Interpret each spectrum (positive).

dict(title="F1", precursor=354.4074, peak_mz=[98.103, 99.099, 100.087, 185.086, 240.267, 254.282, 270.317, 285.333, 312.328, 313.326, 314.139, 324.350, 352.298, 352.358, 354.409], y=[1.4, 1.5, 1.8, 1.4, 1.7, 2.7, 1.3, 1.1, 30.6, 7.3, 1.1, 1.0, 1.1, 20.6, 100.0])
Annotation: Best ion formula, uncertain: C24H52N+. This scan alone may not settle the call. Observed at 539 s.

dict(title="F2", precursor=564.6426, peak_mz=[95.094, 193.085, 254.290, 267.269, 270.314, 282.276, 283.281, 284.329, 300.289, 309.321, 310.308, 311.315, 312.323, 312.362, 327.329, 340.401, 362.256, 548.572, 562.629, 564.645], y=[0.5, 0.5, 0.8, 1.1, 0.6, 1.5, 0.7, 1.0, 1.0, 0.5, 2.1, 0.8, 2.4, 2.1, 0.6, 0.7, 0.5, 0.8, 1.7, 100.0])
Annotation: Best ion formula, uncertain: C39H82N+. Observed at 512 s.

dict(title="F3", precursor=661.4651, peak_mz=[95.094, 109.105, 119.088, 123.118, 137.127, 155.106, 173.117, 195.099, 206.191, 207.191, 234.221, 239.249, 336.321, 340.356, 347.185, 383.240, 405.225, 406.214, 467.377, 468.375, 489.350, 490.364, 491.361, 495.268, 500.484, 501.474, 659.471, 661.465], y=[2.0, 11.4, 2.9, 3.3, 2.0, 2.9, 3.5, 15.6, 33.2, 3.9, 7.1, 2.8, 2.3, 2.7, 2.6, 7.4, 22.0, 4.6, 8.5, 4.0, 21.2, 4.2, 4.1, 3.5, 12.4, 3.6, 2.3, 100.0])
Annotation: Best ion formula, uncertain: C37H66NaO8+. Observed at 536 s.

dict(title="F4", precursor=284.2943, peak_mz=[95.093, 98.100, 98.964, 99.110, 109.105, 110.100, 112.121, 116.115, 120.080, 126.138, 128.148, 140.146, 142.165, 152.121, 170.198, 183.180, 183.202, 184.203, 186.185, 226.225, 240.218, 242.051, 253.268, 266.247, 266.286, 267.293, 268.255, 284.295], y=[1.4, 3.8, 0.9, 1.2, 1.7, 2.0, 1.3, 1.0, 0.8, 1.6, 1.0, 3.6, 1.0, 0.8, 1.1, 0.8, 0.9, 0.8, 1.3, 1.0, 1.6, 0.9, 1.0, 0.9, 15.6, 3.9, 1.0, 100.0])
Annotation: C18H38NO+; most likely C18H37NO as [M+H]+. No structure assigned. Observed at 507 s.
Peaks:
  266.286 C18H36N+ (H2O lost)
  284.295 C18H38NO+ precursor

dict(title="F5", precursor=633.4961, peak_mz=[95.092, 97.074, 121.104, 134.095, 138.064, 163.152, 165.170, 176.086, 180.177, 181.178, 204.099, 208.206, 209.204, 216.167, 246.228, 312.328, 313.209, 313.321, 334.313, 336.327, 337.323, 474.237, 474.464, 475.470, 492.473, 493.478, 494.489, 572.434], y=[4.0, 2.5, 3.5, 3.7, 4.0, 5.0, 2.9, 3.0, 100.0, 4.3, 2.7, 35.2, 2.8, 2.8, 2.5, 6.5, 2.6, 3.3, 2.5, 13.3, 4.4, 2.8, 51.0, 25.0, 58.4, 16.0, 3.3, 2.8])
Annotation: Probably PE-Cer 32:1;O2, C34H69N2O6P, as [M+H]+. Observed at 497 s.
Peaks:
  180.177 C12H22N+
  208.206 C14H26N+
  312.328 C20H42NO+
  336.327 C22H42NO+
  337.323 C21H41N2O+

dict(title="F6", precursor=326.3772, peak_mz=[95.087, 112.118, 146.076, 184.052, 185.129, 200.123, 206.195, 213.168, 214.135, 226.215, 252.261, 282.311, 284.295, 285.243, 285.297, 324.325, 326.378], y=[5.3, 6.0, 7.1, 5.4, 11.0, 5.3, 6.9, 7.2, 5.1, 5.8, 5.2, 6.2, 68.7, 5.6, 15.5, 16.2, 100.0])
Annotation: Best ion formula, uncertain: C22H48N+. This scan alone may not settle the call. Observed at 508 s.

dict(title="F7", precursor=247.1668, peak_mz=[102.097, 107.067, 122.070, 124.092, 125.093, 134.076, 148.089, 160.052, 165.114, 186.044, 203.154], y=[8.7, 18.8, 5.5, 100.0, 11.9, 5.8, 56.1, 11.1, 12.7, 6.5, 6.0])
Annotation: Ion formula C12H19N6+; adduct and structure open. This scan alone may not settle the call. Much of the strong signal is not assigned to this ion. Observed at 513 s.

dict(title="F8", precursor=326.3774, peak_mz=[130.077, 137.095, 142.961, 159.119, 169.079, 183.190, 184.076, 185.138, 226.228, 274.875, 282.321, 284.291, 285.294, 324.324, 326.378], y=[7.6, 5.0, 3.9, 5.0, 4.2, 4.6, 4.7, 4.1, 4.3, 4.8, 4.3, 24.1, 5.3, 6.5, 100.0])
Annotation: Best ion formula, uncertain: C22H48N+. This scan alone may not settle the call. Observed at 502 s.

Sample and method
Organisms in the study include: Trachymyrmex septentrionalis, Trichoderma sp. JKS1884
MS platform: maXis
Study design: Fungus gardens of the fungus-growing ant Trachymyrmex septentrionalis were treated with Trichoderma sp. JKS1884 or PBS control or left untreated (dry), with or without ants. Fungus garden and ant extracts were sampled at day 0, 2 and 4 to follow metabolite changes during colonization.
Time: day 0
Treatment: PBS control
Material: ants
Extract: dichloromethane:methanol 2:1
Study: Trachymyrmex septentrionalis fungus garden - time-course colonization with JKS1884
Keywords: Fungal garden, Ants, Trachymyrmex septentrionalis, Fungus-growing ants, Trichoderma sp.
